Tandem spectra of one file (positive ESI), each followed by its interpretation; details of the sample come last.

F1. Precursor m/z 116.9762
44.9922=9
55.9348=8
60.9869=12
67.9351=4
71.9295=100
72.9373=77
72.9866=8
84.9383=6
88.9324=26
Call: Reads as inorganic or metal-containing ion. Confidence 0.80.

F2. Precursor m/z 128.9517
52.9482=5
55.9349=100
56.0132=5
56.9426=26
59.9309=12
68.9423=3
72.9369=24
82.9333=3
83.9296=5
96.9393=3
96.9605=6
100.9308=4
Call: Reads as inorganic or metal-containing ion. Confidence 0.80.

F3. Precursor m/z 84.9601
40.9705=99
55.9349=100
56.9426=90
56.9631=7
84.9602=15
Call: Reads as inorganic or metal-containing ion. Confidence 0.80.

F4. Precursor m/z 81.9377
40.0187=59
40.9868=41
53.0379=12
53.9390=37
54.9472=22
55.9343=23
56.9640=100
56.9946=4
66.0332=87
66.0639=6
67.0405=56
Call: No confident formula. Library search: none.

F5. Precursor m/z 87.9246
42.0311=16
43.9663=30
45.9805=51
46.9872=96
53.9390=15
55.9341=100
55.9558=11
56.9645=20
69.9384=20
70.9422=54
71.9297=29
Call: Reads as inorganic or metal-containing ion. Confidence 0.80.

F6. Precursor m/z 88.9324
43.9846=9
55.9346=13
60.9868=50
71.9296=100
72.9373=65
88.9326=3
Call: Reads as inorganic or metal-containing ion. Confidence 0.80.

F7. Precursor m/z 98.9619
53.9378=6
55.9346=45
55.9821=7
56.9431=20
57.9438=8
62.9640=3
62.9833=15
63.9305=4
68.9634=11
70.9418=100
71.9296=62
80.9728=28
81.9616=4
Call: Reads as inorganic or metal-containing ion. Confidence 0.80.

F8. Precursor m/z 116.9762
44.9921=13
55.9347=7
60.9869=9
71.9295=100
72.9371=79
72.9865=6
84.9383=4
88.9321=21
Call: Reads as inorganic or metal-containing ion. Confidence 0.80.

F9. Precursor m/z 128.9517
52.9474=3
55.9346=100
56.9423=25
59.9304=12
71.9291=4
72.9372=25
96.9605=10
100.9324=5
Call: Reads as inorganic or metal-containing ion. Confidence 0.80.

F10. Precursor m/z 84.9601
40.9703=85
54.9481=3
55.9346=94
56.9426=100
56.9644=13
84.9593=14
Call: Reads as inorganic or metal-containing ion. Confidence 0.80.

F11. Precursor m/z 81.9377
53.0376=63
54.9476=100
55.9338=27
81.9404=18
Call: Reads as inorganic or metal-containing ion. Confidence 0.80.

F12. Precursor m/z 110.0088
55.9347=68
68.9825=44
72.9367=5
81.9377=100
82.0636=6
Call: Reads as inorganic or metal-containing ion. Confidence 0.80.

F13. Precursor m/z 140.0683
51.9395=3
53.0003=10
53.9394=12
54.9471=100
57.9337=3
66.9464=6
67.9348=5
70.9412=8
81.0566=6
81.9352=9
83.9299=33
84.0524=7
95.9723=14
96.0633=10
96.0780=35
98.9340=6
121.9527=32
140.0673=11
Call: Best ion formula, uncertain: C5H11NNaO2+. This spectrum alone may not be enough to confirm it. Some main peaks are unassigned, so the spectrum may be mixed.

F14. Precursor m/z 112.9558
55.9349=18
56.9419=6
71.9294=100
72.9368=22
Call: Reads as inorganic or metal-containing ion. Confidence 0.80.

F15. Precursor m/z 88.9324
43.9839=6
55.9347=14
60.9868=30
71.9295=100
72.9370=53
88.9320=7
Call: Reads as inorganic or metal-containing ion. Confidence 0.80.

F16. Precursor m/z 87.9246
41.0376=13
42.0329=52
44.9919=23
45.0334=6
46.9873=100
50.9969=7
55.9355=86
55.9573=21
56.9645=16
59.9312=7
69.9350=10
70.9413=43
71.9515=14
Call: Reads as inorganic or metal-containing ion. Confidence 0.80.

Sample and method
Species: Homo sapiens
Mass spectrometer: 6545 Q-TOF LC/MS
Dose: 20 uL injection
Project: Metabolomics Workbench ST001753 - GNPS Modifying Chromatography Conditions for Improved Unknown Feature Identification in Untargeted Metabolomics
